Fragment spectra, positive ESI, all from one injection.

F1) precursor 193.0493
strong (>30%): 101.0374 [C8H5+ (C2H4O4 lost)]
medium (5-30%): 102.0443 103.0532 [C8H7+ (C2H2O4 lost)] 106.0671 109.0649 [C7H9O+ (C3O3 lost)] 117.0329 [C8H5O+ (C2H4O3 lost)] 118.0410 [C8H6O+•] 119.0360 119.0473 121.0804 129.0319 [C9H5O+ (CH2O2 + H2O lost)] 129.0672 147.0448 157.0265 175.0353
weak (<5%): 105.0336 [C7H5O+ (C3H4O3 lost)] 131.0536 178.0253
What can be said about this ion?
Ion formula C10H9O4+; adduct and structure open. This scan alone may not settle the call. It comes off at 1.6 min.

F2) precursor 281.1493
strong (>30%): 105.0695 [C8H9+] 107.0485 [C7H7O+] 134.0597 [C8H8NO+]
medium (5-30%): 103.0534 [C8H7+] 106.0643 [C7H8N+] 116.0493 [C8H6N+] 119.0482 [C8H7O+] 120.0793 [C8H10N+] 123.0788 131.0501 133.0647 [C9H9O+] 147.0432 [C9H7O2+] 148.0749 [C9H10NO+]
weak (<5%): 100.0763 104.0570 107.0168 110.9761 114.9442 115.0534 118.0862 120.0366 121.0271 121.0649 130.0643 [C9H8N+] 132.0737 134.9736 135.0901 143.0310 143.9544 146.0607 149.0782 162.0396 162.1143 176.0686 177.0527 235.1411
Annotation?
Ion formula probably C14H21N2O4+. It comes off at 1.6 min.

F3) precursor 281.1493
strong (>30%): 134.0597 [C8H8NO+]
medium (5-30%): 105.0700 [C8H9+] 106.0644 [C7H8N+] 107.0484 [C7H7O+] 115.0519 116.0479 [C8H6N+] 119.0492 [C8H7O+] 123.0785 131.0477 [C9H7O+] 133.0644 [C9H9O+] 147.0439 [C9H7O2+] 148.0759 [C9H10NO+]
weak (<5%): 103.0532 [C8H7+] 110.9759 119.0312 120.0785 122.0605 124.0735 130.0633 133.0127 136.0604 143.0180 158.0612 166.0863 235.1440
Annotation?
Ion formula probably C14H21N2O4+. It comes off at 1.6 min.

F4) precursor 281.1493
strong (>30%): 134.0598 [C8H8NO+]
medium (5-30%): 103.0537 [C8H7+] 105.0695 [C8H9+] 106.0642 [C7H8N+] 107.0492 [C7H7O+] 116.0479 [C8H6N+] 119.0474 123.0779 131.0470 133.0644 [C9H9O+] 146.0584 [C9H8NO+] 147.0428 [C9H7O2+] 148.0748 [C9H10NO+] 235.1444
weak (<5%): 100.0748 119.0688 121.0651 128.0244 128.0403 131.0662 136.0763 150.9478 157.0149 158.0593
What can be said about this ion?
Ion formula probably C14H21N2O4+. It comes off at 1.6 min.

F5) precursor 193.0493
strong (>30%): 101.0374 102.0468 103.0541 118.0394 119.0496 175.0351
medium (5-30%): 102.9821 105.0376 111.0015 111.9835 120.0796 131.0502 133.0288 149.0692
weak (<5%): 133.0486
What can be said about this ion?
Losses from the precursor: C2H4O2 to 133.0288, C2H2O3 to 119.0496. Small ions: 118.0394 C6H4N3+, 103.0541 C8H7+. It comes off at 1.6 min.

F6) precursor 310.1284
strong (>30%): 103.0537 [C8H7+] 120.0799 [C8H10N+] 130.0636 [C9H8N+] 132.0800 [C9H10N+]
medium (5-30%): 100.0735 105.0697 [C8H9+] 108.0421 112.0385 [C5H6NO2+] 115.0517 117.0695 [C9H9+] 118.0662 119.0345 119.0730 [C8H9N+•] 124.0735 125.0463 127.0407 [C9H5N+•] 127.0529 [C10H7+] 131.0475 [C9H7O+] 134.0960 [C9H12N+] 136.0601 [C4H10NO4+] 142.0694 144.0811 145.0641 [C10H9O+] 146.0950 [C10H12N+] 148.0745 [C9H10NO+] 153.0405 [C7H7NO3+•] 156.0668 162.0920 168.0801 [C12H10N+] 171.0778 178.0540 184.0763 189.0390 [C7H9O6+] 194.0966 251.0598 251.0901 [C13H15O5+ (C2H5NO lost)]
Annotation?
Ion formula probably C15H20NO6+. It comes off at 1.7 min.

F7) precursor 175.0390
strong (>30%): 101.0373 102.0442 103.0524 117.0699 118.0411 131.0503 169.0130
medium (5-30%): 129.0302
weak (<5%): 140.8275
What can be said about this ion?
Ion formula probably C10H7O3+. This ion alone may not settle the call. Some main peaks are unassigned, so the spectrum may be mixed. It comes off at 1.8 min.

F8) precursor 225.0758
strong (>30%): 119.0481 [C8H7O+]
medium (5-30%): 102.0467 [C8H6+•] 105.0335 [C7H5O+] 107.0488 [C7H7O+] 109.0651 [C7H9O+] 118.0411 [C8H6O+•] 129.0319 [C9H5O+ (C2H8O4 lost)] 129.0633 133.0661 134.0394 135.0419 136.0507 [C8H8O2+•] 145.0268 [C9H5O2+ (C2H8O3 lost)] 146.0362 147.0446 159.0894 165.0164 [C8H5O4+ (C3H8O lost)]
weak (<5%): 103.0526
What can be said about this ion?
Ion C11H13O5+, likely [M+H]+ of C11H12O5; structure open. It comes off at 1.8 min.
Structure candidates for C11H12O5 [M+H]+, most likely first: 30% Sinapic acid, COc1cc(C=CC(=O)O)cc(OC)c1O | 70% something else

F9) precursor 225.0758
strong (>30%): 105.0320 [C7H5O+] 119.0480 [C8H7O+]
medium (5-30%): 101.0377 [C8H5+] 102.0483 103.0531 [C8H7+] 107.0457 109.0279 [C6H5O2+] 112.9624 116.0625 118.0425 128.0520 129.0319 [C9H5O+ (C2H8O4 lost)] 135.0419 145.0326 152.0590 164.0942 193.0667
weak (<5%): 115.0536 [C9H7+] 147.0455 165.0145
Identity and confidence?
Ion C11H13O5+, likely [M+H]+ of C11H12O5; structure open. This scan alone may not settle the call. It comes off at 1.8 min.
Structure candidates for C11H12O5 [M+H]+, most likely first: 24% Sinapic acid, COc1cc(C=CC(=O)O)cc(OC)c1O | 76% something else

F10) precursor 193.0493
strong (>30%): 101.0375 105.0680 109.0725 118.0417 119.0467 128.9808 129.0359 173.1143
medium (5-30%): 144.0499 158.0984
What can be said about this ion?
Ion formula probably C10H9O4+. Some main peaks are unassigned, so the spectrum may be mixed. It comes off at 1.8 min.

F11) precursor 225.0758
strong (>30%): 105.0339 [C7H5O+] 119.0495 [C8H7O+]
medium (5-30%): 101.0394 103.0520 106.0391 107.0490 [C7H7O+] 109.0650 [C7H9O+] 113.0030 118.0411 [C8H6O+•] 129.0330 [C9H5O+ (C2H8O4 lost)] 133.0252 136.1006 147.0438 [C9H7O2+ (C2H6O3 lost)] 186.0149
weak (<5%): 117.0301 161.0504
What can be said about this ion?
Ion formula probably C11H13O5+. It comes off at 1.8 min.
Structure candidates for C11H12O5 [M+H]+, most likely first: 13% Sinapic acid, COc1cc(C=CC(=O)O)cc(OC)c1O | 4% COC(=O)C1=COC(=O)C2C(CO)=CCC12 | 83% something else

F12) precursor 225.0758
strong (>30%): 102.0466 [C8H6+•] 107.0483 [C7H7O+] 118.0422 119.0493 [C8H7O+] 129.0319 [C9H5O+ (C2H8O4 lost)]
medium (5-30%): 102.9424 103.0523 105.0340 105.0695 [C8H9+] 106.0712 107.0842 [C8H11+] 109.0635 [C7H9O+] 113.0359 120.0403 121.0615 124.0388 135.0419 136.1086 145.0308 147.0109 147.0445 161.0461 167.9988
weak (<5%): 133.0526
What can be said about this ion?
Ion C11H13O5+, likely [M+H]+ of C11H12O5; structure open. This scan alone may not settle the call. It comes off at 1.9 min.
Structure candidates for C11H12O5 [M+H]+, most likely first: 24% Sinapic acid, COc1cc(C=CC(=O)O)cc(OC)c1O | 76% something else

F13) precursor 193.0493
strong (>30%): 101.0372 [C8H5+ (C2H4O4 lost)] 103.0530 [C8H7+ (C2H2O4 lost)] 118.0414 [C8H6O+•] 129.0321 [C9H5O+ (CH2O2 + H2O lost)]
medium (5-30%): 102.0454 [C8H6+•] 105.0695 [C8H9+ (C2O4 lost)] 135.0419 135.1022 162.0303 [C9H6O3+•]
Best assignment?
Ion C10H9O4+, likely [M+H]+ of C10H8O4; structure open. It comes off at 2.0 min.
Structure candidates for C10H8O4 [M+H]+, most likely first: 8% 4-[(E)-2-carboxyethenyl]benzoic acid, O=C(O)C=Cc1ccc(C(=O)O)cc1 | 7% cubane-1,4-dicarboxylic acid, O=C(O)C12C3C4C1C1C2C3C41C(=O)O | 85% something else

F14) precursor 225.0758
strong (>30%): 103.0532 [C8H7+] 118.0413 [C8H6O+•] 119.0482 [C8H7O+] 129.0319 [C9H5O+ (C2H8O4 lost)]
medium (5-30%): 101.0372 [C8H5+] 104.0549 105.0340 106.0427 107.0132 107.0490 [C7H7O+] 115.0544 [C9H7+] 121.0629 122.0290 122.9516 128.9290 135.0442 [C8H7O2+ (C3H6O3 lost)] 147.0422 150.0284 166.0317 173.0269
weak (<5%): 110.9977 119.0688 179.1149
Annotation?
Ion formula probably C11H13O5+. This scan alone may not settle the call. It comes off at 2.0 min.
Structure candidates for C11H12O5 [M+H]+, most likely first: 19% Sinapic acid, COc1cc(C=CC(=O)O)cc(OC)c1O | 81% something else

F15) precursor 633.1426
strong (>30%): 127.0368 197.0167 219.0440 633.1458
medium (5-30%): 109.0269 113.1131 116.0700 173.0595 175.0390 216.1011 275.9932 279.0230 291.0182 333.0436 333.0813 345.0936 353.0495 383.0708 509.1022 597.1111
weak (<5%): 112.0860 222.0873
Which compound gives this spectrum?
Small ions: 116.0700 C5H10NO2+, 112.0860 C5H10N3+. It comes off at 2.0 min.

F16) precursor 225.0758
strong (>30%): 101.0387 [C8H5+] 105.0696 [C8H9+] 107.0491 [C7H7O+] 119.0479 [C8H7O+] 121.0821 129.0320 [C9H5O+ (C2H8O4 lost)]
medium (5-30%): 106.0427 109.0271 [C6H5O2+] 109.0650 [C7H9O+] 116.0504 123.0402 130.0261 135.0450 147.0405 150.1292 151.0946 182.0836 208.0861
What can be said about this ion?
Ion C11H13O5+, likely [M+H]+ of C11H12O5; structure open. This scan alone may not settle the call. It comes off at 2.0 min.
Structure candidates for C11H12O5 [M+H]+, most likely first: 19% Sinapic acid, COc1cc(C=CC(=O)O)cc(OC)c1O | 81% something else

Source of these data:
Organism: Oldenlandia diffusa
MS platform: 6545 Q-TOF LC/MS
Preparation in this study: 50% ethanol extract; LC-Q-TOF (Agilent 6545), positive ion mode, data-dependent acquisition.
Run details: extract: 50% ethanol; material: herbal medicine (traditional Chinese medicine) extract
Title: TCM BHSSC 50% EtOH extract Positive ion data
Tags: TCM, 50% EtOH extract
